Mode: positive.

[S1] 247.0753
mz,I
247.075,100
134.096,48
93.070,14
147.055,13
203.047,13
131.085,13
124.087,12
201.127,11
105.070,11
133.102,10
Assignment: Low-mass fragments fit 105.070 C8H9+, 93.070 C7H9+. Eluted at 3.1 min.

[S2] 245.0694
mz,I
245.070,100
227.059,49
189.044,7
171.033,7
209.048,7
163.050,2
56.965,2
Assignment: Reads as metal adduct ion. Eluted at 3.2 min.

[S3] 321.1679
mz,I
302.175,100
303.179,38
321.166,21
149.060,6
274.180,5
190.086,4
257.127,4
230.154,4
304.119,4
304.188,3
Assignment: Ion formula probably C16H26NaO5+. A better scan would help confirm this. Some main peaks are unassigned, so the spectrum may be mixed. Eluted at 3.3 min.

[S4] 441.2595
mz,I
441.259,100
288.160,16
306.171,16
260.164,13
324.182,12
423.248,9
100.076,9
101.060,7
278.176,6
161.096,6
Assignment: Formula candidates: C22H37N2O7+, score 0.94. Under C22H37N2O7+: assigned ions: 423.248 C22H35N2O6+, 306.171 C17H24NO4+, 278.176 C16H24NO3+, 260.164 C16H22NO2+, 161.096 C11H13O+, 101.060 C5H9O2+, 100.076 C5H10NO+. Neutral losses: H2O to 423.248. Eluted at 3.2 min.

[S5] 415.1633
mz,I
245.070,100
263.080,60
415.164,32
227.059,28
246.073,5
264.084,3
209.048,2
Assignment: Unknown. Eluted at 3.2 min.

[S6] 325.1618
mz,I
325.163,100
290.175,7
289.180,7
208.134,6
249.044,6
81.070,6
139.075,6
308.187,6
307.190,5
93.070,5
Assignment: Ion formula probably C15H26NaO6+. A better scan would help confirm this. Eluted at 3.4 min.
Peak assignments: 81.070 = C6H9+; 93.070 = C7H9+; 139.075 = C8H11O2+; 325.163 = precursor

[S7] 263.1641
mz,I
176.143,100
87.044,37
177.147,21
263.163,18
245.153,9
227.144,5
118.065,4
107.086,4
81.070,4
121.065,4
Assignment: The ion is C16H23O3+. A better scan would help confirm this. Eluted at 3.3 min.

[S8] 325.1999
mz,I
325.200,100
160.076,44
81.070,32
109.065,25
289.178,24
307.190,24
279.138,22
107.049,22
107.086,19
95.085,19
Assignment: Neutral losses: H2O to 307.190, 2 H2O to 289.178. Low-mass fragments fit 109.065 C7H9O+, 107.086 C8H11+, 107.049 C7H7O+, 95.085 C7H11+, 81.070 C6H9+. Eluted at 3.3 min.

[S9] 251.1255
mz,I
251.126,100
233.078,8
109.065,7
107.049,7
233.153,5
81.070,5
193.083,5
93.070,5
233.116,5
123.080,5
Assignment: Ion formula probably C12H20NaO4+. A better scan would help confirm this. Eluted at 3.2 min.
Peak assignments: 81.070 = C6H9+; 93.070 = C7H9+; 107.049 = C7H7O+; 109.065 = C7H9O+; 123.080 = C8H11O+; 193.083 = C9H14NaO3+; 233.116 = C12H18NaO3+; 251.126 = precursor

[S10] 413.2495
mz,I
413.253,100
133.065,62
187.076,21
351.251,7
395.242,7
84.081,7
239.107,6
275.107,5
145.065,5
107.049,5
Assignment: Formula candidates: C17H37N2O9+, score 0.31. Low-mass fragments fit 107.049 C7H7O+, 84.081 C5H10N+. Eluted at 3.4 min.

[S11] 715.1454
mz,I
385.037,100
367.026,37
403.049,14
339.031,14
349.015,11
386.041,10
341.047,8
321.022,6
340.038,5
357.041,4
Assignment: Formula candidates: C34H33Cl2N2O11+, score 0.10. Eluted at 3.4 min.

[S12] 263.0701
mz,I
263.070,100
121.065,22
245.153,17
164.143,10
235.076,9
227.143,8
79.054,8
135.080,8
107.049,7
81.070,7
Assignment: Ion formula probably C17H11O3+. Eluted at 3.3 min.

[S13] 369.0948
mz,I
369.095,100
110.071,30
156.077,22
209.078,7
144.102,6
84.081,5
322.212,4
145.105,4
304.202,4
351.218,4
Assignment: Low-mass fragments fit 156.077 C6H10N3O2+, 144.102 C7H14NO2+, 110.071 C5H8N3+, 84.081 C5H10N+. Eluted at 3.3 min.

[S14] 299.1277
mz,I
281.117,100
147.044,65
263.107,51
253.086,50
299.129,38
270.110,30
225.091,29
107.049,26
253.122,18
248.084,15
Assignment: Likely Enterolactone, O=C1OCC(Cc2cccc(O)c2)C1Cc1cccc(O)c1 (C18H18O4, [M+H]+). Eluted at 3.4 min.
Candidates for C18H18O4 [M+H]+, with the chance of each: Enterolactone, O=C1OCC(Cc2cccc(O)c2)C1Cc1cccc(O)c1 (0.72); something else (0.28)
Peak assignments: 107.049 = C7H7O+; 147.044 = C9H7O2+; 225.091 = C15H13O2+; 248.084 = C17H12O2+•; 253.086 = C16H13O3+; 253.122 = C17H17O2+; 263.107 = C18H15O2+; 281.117 = C18H17O3+; 299.129 = precursor

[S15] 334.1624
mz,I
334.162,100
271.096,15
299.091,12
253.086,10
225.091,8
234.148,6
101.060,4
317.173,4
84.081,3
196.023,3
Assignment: The ion is C16H25NNaO5+. Another ion of the same compound would help confirm this. Eluted at 3.3 min.

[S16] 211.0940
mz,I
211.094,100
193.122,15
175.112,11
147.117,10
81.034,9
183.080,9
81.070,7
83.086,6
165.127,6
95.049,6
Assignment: Likely formula C9H16O4 ([M+Na]+, ion C9H16NaO4+). Eluted at 3.2 min.
Candidates for C9H16O4 [M+Na]+, with the chance of each: Azelaic acid, O=C(O)CCCCCCCC(=O)O (0.09); Suberic acid monomethyl ester, COC(=O)CCCCCCC(=O)O (0.04); something else (0.87)
Peak assignments: 81.034 = C5H5O+; 81.070 = C6H9+; 83.086 = C6H11+; 95.049 = C6H7O+; 211.094 = precursor

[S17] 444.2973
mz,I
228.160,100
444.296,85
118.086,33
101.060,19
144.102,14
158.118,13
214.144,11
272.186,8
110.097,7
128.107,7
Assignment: Low-mass fragments fit 158.118 C8H16NO2+, 144.102 C7H14NO2+, 128.107 C7H14NO+, 118.086 C5H12NO2+, 110.097 C7H12N+, 101.060 C5H9O2+. Eluted at 3.3 min.

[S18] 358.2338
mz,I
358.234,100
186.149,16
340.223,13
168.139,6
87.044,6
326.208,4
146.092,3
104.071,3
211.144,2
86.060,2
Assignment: Ion formula probably C17H32N3O5+. A better scan would help confirm this. Eluted at 3.4 min.
Peak assignments: 86.060 = C4H8NO+; 87.044 = C4H7O2+; 104.071 = C4H10NO2+; 146.092 = C5H12N3O2+; 168.139 = C10H18NO+; 186.149 = C10H20NO2+; 211.144 = C11H19N2O2+; 326.208 = C16H28N3O4+; 340.223 = C17H30N3O4+; 358.234 = precursor

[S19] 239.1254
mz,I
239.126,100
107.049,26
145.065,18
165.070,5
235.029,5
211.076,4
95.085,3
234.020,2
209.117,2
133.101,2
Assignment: Ion formula probably C11H20NaO4+. Eluted at 3.2 min.

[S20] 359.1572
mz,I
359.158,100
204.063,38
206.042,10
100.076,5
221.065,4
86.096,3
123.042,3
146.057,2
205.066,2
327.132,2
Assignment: Ion formula probably C17H24N2NaO5+. Eluted at 3.2 min.
Peak assignments: 86.096 = C5H12N+; 100.076 = C5H10NO+; 123.042 = C5H8NaO2+; 146.057 = C7H9NNaO+; 204.063 = C9H11NNaO3+; 206.042 = C8H9NNaO4+; 221.065 = C9H12NNaO4+•; 327.132 = C16H20N2NaO4+; 359.158 = precursor

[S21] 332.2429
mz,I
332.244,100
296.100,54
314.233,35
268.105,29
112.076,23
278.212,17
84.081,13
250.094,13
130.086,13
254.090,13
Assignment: Likely formula C17H33NO5 ([M+H]+, ion C17H34NO5+). Class: Fatty Acyls. Eluted at 3.4 min.
Candidates for C17H33NO5 [M+H]+, with the chance of each: O=C(O)CCCCCCCCCC(O)CNCCCCC(=O)O (in silico) (0.11); something else (0.89)
Peak assignments: 84.081 = C5H10N+; 112.076 = C6H10NO+; 130.086 = C6H12NO2+; 278.212 = C17H28NO2+; 314.233 = C17H32NO4+; 332.244 = precursor

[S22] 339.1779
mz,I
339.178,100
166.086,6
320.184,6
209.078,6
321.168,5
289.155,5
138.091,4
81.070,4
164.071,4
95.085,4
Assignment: Ion formula probably C16H28NaO6+. A better scan would help confirm this. Eluted at 3.3 min.

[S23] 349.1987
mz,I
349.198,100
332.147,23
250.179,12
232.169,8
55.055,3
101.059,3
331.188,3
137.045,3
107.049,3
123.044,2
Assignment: Neutral losses: H2O to 331.188. Low-mass fragments fit 123.044 C7H7O2+, 101.059 C5H9O2+. Eluted at 3.3 min.

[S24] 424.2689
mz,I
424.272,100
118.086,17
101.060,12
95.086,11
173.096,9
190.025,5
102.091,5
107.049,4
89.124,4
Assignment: Ion formula probably C23H38NO6+. Eluted at 3.1 min.
Peak assignments: 95.086 = C7H11+; 101.060 = C5H9O2+; 102.091 = C5H12NO+; 107.049 = C7H7O+; 118.086 = C5H12NO2+; 173.096 = C12H13O+; 190.025 = C10H6O4+•; 424.272 = precursor

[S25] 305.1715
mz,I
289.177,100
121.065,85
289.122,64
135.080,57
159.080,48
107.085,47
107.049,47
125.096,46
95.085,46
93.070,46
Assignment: Low-mass fragments fit 135.080 C9H11O+, 125.096 C8H13O+, 121.065 C8H9O+, 107.085 C8H11+, 107.049 C7H7O+, 95.085 C7H11+, 93.070 C7H9+. Eluted at 3.3 min.

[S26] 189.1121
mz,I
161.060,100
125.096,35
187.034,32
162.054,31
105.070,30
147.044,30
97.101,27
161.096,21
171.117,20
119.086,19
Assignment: Likely formula C9H16O4 ([M+H]+, ion C9H17O4+). Eluted at 3.3 min.

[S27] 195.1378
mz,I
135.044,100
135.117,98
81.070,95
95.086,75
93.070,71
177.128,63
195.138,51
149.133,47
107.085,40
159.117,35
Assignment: The ion is C12H19O2+. Eluted at 3.1 min.
Peak assignments: 81.070 = C6H9+; 93.070 = C7H9+; 95.086 = C7H11+; 107.085 = C8H11+; 135.117 = C10H15+; 149.133 = C11H17+; 159.117 = C12H15+; 177.128 = C12H17O+; 195.138 = precursor

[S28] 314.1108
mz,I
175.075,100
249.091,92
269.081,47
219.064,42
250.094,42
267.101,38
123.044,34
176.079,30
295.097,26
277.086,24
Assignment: Low-mass fragments fit 123.044 C7H7O2+. Eluted at 3.3 min.

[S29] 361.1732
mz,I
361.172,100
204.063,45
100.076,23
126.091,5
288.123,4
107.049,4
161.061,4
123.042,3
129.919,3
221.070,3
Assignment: Ion formula probably C17H26N2NaO5+. A better scan would help confirm this. Eluted at 3.3 min.
Peak assignments: 100.076 = C5H10NO+; 107.049 = C7H7O+; 123.042 = C5H8NaO2+; 126.091 = C7H12NO+; 161.061 = C10H9O2+; 204.063 = C9H11NNaO3+; 288.123 = C16H18NO4+; 361.172 = precursor

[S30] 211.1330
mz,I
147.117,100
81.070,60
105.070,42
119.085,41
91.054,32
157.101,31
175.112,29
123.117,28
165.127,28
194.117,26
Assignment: Tentatively the lipid FA 12:2;O2 (C12H20O4, [M+H-H2O]+). Eluted at 3.3 min.
Peak assignments: 81.070 = C6H9+; 91.054 = C7H7+; 105.070 = C8H9+; 119.085 = C9H11+; 123.117 = C9H15+; 147.117 = C11H15+; 157.101 = C12H13+; 165.127 = C11H17O+; 175.112 = C12H15O+

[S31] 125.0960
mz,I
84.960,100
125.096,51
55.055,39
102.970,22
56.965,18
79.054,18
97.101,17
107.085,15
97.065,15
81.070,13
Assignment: Likely formula C8H12O ([M+H]+, ion C8H13O+). Eluted at 3.2 min.
Peak assignments: 55.055 = C4H7+; 79.054 = C6H7+; 81.070 = C6H9+; 97.065 = C6H9O+; 97.101 = C7H13+; 107.085 = C8H11+; 125.096 = precursor

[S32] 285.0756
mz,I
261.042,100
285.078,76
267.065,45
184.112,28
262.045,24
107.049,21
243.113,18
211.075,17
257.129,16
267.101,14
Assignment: The ion is C16H13O5+. A better scan would help confirm this. Eluted at 3.2 min.

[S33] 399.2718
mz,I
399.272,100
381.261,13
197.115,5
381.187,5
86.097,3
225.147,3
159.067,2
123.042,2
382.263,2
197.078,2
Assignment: Neutral losses: H2O to 381.261. Low-mass fragments fit 86.097 C5H12N+. Eluted at 3.3 min.

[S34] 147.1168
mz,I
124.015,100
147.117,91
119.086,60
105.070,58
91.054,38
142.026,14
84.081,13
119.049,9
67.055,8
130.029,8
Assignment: Neutral losses: C2H4 to 119.086, C3H6 to 105.070, C4H8 to 91.054. Low-mass fragments fit 119.086 C9H11+, 105.070 C8H9+, 91.054 C7H7+, 67.055 C5H7+. Eluted at 3.4 min.

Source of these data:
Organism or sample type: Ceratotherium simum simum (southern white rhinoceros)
MS platform: Q Exactive
Material: feces
Latitude and longitude as deposited: 32.88 N, 117.23 W
Setting: zoo
Method: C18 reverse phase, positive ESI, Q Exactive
Extract: methanol-water (1:1)
Health: healthy
Sex: female
Data set: SD Zoo - Rhino fecal samples 2019
